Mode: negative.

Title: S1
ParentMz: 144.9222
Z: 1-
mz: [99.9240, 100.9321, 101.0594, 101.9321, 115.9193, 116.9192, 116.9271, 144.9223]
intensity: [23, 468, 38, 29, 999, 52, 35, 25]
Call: Likely inorganic or metal-containing ion. Confidence 0.80. Retention 564 s. Collision energy 21.5.

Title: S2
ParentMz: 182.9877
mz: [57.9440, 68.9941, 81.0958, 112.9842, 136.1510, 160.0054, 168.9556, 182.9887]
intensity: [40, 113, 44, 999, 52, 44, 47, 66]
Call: Likely inorganic or metal-containing ion. This scan alone may not settle the call. Confidence 0.78. Retention 564 s. Collision energy 21.5.

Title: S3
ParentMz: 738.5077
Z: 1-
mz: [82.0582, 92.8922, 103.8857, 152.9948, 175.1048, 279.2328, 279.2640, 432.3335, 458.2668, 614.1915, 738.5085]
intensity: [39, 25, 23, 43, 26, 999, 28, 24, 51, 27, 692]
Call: C41H73NO8P-; most likely C41H74NO8P as [M-H]-. No structure assigned. Likely class: Glycerophospholipids. Confidence 0.98. Retention 565 s. Collision energy 21.5.
Peak formulas, by exact mass: 738.5085 C41H73NO8P- precursor; 458.2668 C23H41NO6P-; 279.2328 C18H31O2-; 152.9948 C3H6O5P-
Structure candidates for C41H74NO8P [M-H]-, most likely first: LNAPE 18:2/N-18:2, CCCCCC=CCC=CCCCCCCCC(=O)NCCOP(=O)(O)OCC(O)COC(=O)CCCCCCCC=CCC=CCCCCC 30%; something else 70%

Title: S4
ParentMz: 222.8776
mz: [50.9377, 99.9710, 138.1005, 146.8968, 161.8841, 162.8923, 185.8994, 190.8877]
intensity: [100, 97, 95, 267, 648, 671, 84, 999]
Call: Likely inorganic or metal-containing ion. Confidence 0.80. Retention 566 s. Collision energy 21.5.

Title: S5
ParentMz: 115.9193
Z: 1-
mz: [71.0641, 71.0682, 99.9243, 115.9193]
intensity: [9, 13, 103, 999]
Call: Likely inorganic or metal-containing ion. This scan alone may not settle the call. Confidence 0.78. Retention 566 s. Collision energy 21.5.

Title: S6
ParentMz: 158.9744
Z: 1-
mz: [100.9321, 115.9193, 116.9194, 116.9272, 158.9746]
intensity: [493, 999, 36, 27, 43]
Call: Likely inorganic or metal-containing ion. Confidence 0.80. Retention 566 s. Collision energy 21.5.

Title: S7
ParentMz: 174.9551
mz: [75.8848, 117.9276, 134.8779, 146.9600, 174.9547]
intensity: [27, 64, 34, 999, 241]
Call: Likely inorganic or metal-containing ion. Confidence 0.65. Retention 567 s. Collision energy 21.5.

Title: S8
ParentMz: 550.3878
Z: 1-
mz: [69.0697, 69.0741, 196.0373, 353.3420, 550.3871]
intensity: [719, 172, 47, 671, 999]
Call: Best ion formula, uncertain: C28H57NO7P-. Retention 567 s. Collision energy 21.5.

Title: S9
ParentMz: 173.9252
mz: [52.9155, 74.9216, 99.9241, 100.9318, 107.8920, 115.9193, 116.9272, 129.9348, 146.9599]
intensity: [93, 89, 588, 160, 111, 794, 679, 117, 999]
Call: Likely inorganic or metal-containing ion. Confidence 0.80. Retention 567 s. Collision energy 21.5.

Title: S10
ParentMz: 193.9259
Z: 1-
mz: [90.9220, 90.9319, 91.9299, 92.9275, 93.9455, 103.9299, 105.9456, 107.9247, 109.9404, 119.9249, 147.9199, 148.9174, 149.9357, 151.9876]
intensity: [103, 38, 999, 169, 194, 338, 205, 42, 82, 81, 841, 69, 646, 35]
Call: Likely inorganic or metal-containing ion. Confidence 0.80. Retention 569 s. Collision energy 21.5.

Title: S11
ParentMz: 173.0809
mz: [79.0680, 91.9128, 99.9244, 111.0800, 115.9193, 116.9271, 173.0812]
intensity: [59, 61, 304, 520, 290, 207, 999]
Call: Likely inorganic or metal-containing ion. This scan alone may not settle the call. Confidence 0.78. Retention 569 s. Collision energy 21.5.

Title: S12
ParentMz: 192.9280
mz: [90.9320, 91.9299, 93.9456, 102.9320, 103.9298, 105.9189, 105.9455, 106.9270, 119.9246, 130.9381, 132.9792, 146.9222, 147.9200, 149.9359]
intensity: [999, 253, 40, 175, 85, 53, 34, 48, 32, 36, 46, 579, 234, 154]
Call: Likely inorganic or metal-containing ion. Confidence 0.80. Retention 570 s. Collision energy 21.5.

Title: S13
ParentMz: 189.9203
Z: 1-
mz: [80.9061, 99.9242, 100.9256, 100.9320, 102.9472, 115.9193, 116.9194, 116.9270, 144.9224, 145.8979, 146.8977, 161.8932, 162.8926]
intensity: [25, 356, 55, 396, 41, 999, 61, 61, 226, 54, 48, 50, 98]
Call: Likely inorganic or metal-containing ion. Confidence 0.80. Retention 570 s. Collision energy 21.5.

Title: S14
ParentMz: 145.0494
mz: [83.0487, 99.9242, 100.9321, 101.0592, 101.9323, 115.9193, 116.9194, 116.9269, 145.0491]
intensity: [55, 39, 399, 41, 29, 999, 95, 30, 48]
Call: Likely inorganic or metal-containing ion. Confidence 0.80. The spectrum may be mixed. Retention 570 s. Collision energy 21.5.

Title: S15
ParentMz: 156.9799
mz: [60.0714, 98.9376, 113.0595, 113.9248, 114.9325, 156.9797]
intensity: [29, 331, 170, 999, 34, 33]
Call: Likely inorganic or metal-containing ion. Confidence 0.80. Retention 571 s. Collision energy 21.5.

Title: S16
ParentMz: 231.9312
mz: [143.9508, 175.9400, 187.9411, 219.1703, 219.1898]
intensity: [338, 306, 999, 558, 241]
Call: Likely inorganic or metal-containing ion. Confidence 0.65. Retention 571 s. Collision energy 21.5.

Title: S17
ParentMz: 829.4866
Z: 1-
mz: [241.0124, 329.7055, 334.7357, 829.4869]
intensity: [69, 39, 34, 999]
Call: A weak lead: PI 34:4, C43H75O13P, [M-H]-. Retention 572 s. Collision energy 21.5.

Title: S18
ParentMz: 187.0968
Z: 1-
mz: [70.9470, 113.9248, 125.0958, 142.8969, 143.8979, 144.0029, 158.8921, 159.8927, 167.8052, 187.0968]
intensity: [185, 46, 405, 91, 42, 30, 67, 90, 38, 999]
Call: Likely inorganic or metal-containing ion. This scan alone may not settle the call. Confidence 0.78. Retention 572 s. Collision energy 21.5.

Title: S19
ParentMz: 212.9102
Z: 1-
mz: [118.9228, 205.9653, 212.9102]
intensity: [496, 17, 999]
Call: Likely inorganic or metal-containing ion. This scan alone may not settle the call. Confidence 0.78. Retention 572 s. Collision energy 21.5.

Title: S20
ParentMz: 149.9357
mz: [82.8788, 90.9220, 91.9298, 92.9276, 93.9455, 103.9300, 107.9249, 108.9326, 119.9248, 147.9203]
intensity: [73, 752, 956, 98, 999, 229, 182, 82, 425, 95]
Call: Likely inorganic or metal-containing ion. Confidence 0.80. Retention 573 s. Collision energy 21.5.

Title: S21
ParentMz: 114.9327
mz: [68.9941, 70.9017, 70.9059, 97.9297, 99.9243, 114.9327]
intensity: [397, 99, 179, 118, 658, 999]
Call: Likely inorganic or metal-containing ion. This scan alone may not settle the call. Confidence 0.78. Retention 574 s. Collision energy 21.5.

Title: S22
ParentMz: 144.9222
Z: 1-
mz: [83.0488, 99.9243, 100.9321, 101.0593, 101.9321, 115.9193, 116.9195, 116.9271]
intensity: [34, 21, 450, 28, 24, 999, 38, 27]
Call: Likely inorganic or metal-containing ion. Confidence 0.80. Retention 574 s. Collision energy 21.5.

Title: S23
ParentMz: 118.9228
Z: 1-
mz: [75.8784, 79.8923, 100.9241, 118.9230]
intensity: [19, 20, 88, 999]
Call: Likely inorganic or metal-containing ion. This scan alone may not settle the call. Confidence 0.78. The spectrum may be mixed. Retention 575 s. Collision energy 21.5.

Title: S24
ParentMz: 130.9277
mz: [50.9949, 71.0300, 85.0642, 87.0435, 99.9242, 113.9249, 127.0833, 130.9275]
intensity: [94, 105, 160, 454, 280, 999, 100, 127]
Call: Likely inorganic or metal-containing ion. Confidence 0.80. The spectrum may be mixed. Retention 575 s. Collision energy 21.5.

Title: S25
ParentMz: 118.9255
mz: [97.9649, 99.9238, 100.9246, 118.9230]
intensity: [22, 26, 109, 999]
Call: Likely inorganic or metal-containing ion. This scan alone may not settle the call. Confidence 0.78. The spectrum may be mixed. Retention 575 s. Collision energy 21.5.

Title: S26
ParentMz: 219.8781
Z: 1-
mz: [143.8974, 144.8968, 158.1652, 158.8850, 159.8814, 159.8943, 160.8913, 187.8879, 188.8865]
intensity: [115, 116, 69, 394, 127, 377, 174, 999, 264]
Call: Likely inorganic or metal-containing ion. Confidence 0.80. Retention 575 s. Collision energy 21.5.

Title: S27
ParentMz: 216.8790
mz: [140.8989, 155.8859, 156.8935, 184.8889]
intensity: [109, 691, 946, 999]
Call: Likely inorganic or metal-containing ion. Confidence 0.80. Retention 575 s. Collision energy 21.5.

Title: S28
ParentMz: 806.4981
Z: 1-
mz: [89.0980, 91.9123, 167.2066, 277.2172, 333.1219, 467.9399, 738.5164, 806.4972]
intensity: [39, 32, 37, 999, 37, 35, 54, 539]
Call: Best ion formula, uncertain: C44H73NO10P-. Confidence 0.58. Retention 575 s. Collision energy 21.5.
Peak formulas, by exact mass: 806.4972 C44H73NO10P- precursor; 277.2172 C18H29O2-

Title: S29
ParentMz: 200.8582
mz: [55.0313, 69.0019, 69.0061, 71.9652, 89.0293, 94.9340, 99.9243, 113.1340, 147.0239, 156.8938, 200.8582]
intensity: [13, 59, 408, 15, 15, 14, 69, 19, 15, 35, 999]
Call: Likely inorganic or metal-containing ion. This scan alone may not settle the call. Confidence 0.78. Retention 576 s. Collision energy 21.5.

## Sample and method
Species: Solanum lycopersicum
Instrument: Thermo Q Exactive Plus Orbitrap
Preparation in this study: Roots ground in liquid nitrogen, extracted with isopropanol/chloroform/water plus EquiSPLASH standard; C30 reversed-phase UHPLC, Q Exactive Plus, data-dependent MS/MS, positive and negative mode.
Run details: treatment: control (no waterlogging); method: C30 reversed phase, negative mode; material: roots; extract: isopropanol/chloroform/methanol lipid extraction; strain: Moneymaker
Project: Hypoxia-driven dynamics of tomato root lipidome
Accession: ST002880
